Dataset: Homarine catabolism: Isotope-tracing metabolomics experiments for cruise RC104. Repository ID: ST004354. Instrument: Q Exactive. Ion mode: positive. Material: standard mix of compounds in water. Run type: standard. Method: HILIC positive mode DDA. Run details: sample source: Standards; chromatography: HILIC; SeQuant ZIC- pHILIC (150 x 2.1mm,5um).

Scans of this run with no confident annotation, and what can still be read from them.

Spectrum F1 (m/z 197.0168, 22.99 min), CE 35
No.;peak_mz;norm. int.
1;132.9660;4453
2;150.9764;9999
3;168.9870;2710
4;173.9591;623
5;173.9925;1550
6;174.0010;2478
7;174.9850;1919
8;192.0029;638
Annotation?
Likely inorganic or metal-containing ion. Confidence 0.80. The spectrum may be mixed.

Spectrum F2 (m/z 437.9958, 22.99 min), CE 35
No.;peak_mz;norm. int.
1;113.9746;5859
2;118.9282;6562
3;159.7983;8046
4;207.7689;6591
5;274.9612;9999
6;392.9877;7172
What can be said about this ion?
Likely inorganic or metal-containing ion. Confidence 0.65.

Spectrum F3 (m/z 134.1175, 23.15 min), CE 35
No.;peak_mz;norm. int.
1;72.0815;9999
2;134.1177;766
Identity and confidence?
Likely formula C6H15NO2 ([M+H]+, ion C6H16NO2+). Confidence 0.88.
